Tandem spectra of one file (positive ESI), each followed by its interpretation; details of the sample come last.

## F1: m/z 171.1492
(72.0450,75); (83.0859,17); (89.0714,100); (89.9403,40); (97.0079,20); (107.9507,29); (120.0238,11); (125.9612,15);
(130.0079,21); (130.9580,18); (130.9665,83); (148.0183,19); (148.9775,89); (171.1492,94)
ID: Fragments with one fitting formula: 89.0714 C3H9N2O+, 83.0859 C6H11+, 72.0450 C3H6NO+. No confident formula. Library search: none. Retention time: 270 s.

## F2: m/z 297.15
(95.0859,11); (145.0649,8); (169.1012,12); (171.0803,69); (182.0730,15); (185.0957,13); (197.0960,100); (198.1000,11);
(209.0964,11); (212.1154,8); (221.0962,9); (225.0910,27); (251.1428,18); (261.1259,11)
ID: Fragments with one fitting formula: 171.0803 C12H11O+, 169.1012 C13H13+, 95.0859 C7H11+. No confident formula. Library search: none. Retention time: 281 s.

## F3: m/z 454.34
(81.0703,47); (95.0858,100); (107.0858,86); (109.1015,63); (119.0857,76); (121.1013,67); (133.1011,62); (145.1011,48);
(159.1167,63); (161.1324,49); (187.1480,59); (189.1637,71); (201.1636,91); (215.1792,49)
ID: The ion is C30H45O3+. Class: Prenol lipids. What was isolated is the M+1 isotope of that ion. Retention time: 275 s.

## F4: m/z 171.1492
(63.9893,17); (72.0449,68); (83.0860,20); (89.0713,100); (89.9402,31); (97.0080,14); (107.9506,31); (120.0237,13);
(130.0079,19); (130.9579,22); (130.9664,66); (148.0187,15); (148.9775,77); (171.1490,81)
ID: Fragments with one fitting formula: 89.0713 C3H9N2O+, 83.0860 C6H11+, 72.0449 C3H6NO+. No confident formula. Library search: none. Retention time: 277 s.

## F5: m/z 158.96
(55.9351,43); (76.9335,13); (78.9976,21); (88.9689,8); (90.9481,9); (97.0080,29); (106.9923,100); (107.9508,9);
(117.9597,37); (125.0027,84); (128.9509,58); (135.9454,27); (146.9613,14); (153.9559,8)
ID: Likely calcium adduct ion: CaC4H2NO2Na+. Retention time: 273 s.

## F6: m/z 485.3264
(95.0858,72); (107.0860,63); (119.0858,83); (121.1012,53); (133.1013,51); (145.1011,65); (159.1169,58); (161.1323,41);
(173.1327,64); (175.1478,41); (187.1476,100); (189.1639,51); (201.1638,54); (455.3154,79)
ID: Fragments with one fitting formula: 173.1327 C13H17+, 161.1323 C12H17+, 159.1169 C12H15+, 145.1011 C11H13+, 133.1013 C10H13+, 119.0858 C9H11+, 107.0860 C8H11+, 95.0858 C7H11+. No confident formula. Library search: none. Retention time: 271 s.

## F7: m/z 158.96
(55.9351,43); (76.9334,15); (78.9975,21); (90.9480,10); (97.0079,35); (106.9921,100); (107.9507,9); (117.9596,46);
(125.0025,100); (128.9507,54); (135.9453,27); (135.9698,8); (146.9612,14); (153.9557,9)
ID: Likely calcium adduct ion: CaC4H2NO2Na+. Retention time: 285 s.

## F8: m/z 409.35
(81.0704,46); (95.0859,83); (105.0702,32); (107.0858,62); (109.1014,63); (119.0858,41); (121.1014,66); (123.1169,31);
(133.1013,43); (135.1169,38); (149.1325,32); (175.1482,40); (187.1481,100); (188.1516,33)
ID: Fragments with one fitting formula: 149.1325 C11H17+, 135.1169 C10H15+, 133.1013 C10H13+, 123.1169 C9H15+, 119.0858 C9H11+, 109.1014 C8H13+, 107.0858 C8H11+, 105.0702 C8H9+, 95.0859 C7H11+, 81.0704 C6H9+. No confident formula. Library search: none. Retention time: 273 s.

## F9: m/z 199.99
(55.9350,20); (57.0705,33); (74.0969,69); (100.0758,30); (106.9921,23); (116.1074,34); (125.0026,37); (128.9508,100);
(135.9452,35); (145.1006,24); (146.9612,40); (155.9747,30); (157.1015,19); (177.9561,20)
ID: Likely iron adduct ion: FeC4H13O3Cl+. Retention time: 277 s.

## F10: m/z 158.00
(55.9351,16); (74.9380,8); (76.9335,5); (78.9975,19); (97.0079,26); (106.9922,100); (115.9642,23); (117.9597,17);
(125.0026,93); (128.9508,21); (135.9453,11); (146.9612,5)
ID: Reads as inorganic or metal-containing ion. This scan alone may not settle the call. Retention time: 279 s.

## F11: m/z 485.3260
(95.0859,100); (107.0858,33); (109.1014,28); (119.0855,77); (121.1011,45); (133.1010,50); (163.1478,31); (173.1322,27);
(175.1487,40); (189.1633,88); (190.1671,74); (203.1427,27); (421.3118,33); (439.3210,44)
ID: Fragments with one fitting formula: 133.1010 C10H13+, 119.0855 C9H11+, 109.1014 C8H13+, 107.0858 C8H11+, 95.0859 C7H11+. No confident formula. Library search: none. Retention time: 278 s.

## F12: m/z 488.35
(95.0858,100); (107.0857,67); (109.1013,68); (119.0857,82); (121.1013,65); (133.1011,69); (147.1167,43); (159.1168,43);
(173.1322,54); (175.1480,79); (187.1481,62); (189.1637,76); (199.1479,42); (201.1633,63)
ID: Fragments with one fitting formula: 159.1168 C12H15+, 147.1167 C11H15+, 133.1011 C10H13+, 119.0857 C9H11+, 109.1013 C8H13+, 107.0857 C8H11+, 95.0858 C7H11+. No confident formula. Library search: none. Retention time: 285 s.

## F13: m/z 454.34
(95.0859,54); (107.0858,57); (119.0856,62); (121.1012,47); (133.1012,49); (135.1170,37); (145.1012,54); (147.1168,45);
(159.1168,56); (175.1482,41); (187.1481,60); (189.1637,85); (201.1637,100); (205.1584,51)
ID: The ion is C30H45O3+. What was isolated is the M+1 isotope of that ion. Retention time: 283 s.

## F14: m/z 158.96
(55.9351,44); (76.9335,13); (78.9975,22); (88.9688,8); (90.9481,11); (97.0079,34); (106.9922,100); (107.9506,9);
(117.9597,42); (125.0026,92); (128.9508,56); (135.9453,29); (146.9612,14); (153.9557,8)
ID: Reads as inorganic or metal-containing ion. Retention time: 277 s.

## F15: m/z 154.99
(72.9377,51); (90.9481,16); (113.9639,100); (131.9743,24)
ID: Reads as inorganic or metal-containing ion. Retention time: 273 s.

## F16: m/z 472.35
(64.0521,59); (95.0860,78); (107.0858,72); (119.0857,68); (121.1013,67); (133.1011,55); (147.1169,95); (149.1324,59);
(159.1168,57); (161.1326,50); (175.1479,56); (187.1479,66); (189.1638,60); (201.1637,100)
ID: The ion is C30H47O4+. Class: Prenol lipids. What was isolated is the M+1 isotope of that ion. Retention time: 273 s.

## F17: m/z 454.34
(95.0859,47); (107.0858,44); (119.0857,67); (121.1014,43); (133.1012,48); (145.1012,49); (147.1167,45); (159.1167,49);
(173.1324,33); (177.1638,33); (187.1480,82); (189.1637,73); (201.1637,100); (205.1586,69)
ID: The ion is C30H45O3+. What was isolated is the M+1 isotope of that ion. Retention time: 279 s.

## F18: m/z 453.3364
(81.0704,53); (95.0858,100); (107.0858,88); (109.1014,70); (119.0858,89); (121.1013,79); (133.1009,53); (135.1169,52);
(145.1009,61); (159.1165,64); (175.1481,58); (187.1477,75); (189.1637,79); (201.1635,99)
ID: Fragments with one fitting formula: 145.1009 C11H13+, 135.1169 C10H15+, 133.1009 C10H13+, 119.0858 C9H11+, 109.1014 C8H13+, 107.0858 C8H11+, 95.0858 C7H11+, 81.0704 C6H9+. No confident formula. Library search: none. Retention time: 275 s.

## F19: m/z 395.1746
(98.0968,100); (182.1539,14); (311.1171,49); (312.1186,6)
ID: Fragments with one fitting formula: 98.0968 C6H12N+. No confident formula. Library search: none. Retention time: 283 s.

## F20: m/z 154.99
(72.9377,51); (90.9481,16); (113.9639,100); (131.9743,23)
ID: Reads as inorganic or metal-containing ion. Retention time: 284 s.

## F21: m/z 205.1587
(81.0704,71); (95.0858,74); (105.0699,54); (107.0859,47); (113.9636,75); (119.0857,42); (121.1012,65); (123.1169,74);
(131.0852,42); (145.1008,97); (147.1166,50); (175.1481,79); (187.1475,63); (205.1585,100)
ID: Fragments with one fitting formula: 147.1166 C11H15+, 131.0852 C10H11+, 123.1169 C9H15+, 119.0857 C9H11+, 107.0859 C8H11+, 105.0699 C8H9+, 95.0858 C7H11+, 81.0704 C6H9+. No confident formula. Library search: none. Retention time: 276 s.

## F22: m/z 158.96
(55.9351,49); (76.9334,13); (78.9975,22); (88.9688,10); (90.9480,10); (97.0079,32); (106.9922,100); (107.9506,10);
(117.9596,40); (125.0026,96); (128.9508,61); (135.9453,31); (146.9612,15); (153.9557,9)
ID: Likely calcium adduct ion: CaC4H2NO2Na+. Retention time: 269 s.

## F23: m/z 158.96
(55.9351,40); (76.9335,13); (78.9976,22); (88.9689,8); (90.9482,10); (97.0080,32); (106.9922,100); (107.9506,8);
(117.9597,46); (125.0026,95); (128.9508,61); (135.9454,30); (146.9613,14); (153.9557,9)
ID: Likely calcium adduct ion: CaC4H2NO2Na+. Retention time: 281 s.

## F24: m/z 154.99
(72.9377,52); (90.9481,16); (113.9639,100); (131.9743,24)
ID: Reads as inorganic or metal-containing ion. Retention time: 270 s.

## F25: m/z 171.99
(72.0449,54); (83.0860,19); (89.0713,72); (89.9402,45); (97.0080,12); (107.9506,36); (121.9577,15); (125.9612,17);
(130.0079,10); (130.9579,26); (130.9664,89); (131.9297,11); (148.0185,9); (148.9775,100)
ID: Reads as inorganic or metal-containing ion. Retention time: 277 s.

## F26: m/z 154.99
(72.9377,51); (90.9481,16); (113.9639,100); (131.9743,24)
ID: Reads as inorganic or metal-containing ion. Retention time: 280 s.

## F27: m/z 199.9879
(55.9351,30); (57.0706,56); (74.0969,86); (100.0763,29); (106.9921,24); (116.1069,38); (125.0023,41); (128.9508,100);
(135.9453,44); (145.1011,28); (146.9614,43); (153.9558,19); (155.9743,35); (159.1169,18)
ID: Likely iron adduct ion: FeC5H8N2O3+. Retention time: 268 s.

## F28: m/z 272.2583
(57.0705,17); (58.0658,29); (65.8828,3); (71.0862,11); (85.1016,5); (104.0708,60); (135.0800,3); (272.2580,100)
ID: Fragments with one fitting formula: 104.0708 C4H10NO2+, 85.1016 C6H13+, 57.0705 C4H9+. No confident formula. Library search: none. Retention time: 269 s.

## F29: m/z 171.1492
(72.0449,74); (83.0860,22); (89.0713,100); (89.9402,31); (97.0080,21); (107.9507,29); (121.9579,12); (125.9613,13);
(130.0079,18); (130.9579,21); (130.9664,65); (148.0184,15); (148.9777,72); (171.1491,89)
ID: Fragments with one fitting formula: 89.0713 C3H9N2O+, 83.0860 C6H11+, 72.0449 C3H6NO+. No confident formula. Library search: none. Retention time: 286 s.

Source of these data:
Organism or sample type: Euphorbiaceae
Mass spectrometer: Q-Exactive Plus
Study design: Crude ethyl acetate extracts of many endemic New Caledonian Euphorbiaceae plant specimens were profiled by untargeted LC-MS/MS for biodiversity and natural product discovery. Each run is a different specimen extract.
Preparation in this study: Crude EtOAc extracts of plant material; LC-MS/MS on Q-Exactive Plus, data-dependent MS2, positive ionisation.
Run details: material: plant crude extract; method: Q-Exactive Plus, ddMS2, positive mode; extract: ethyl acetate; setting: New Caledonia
Title: New Caledonian Euphorbiaceae part2
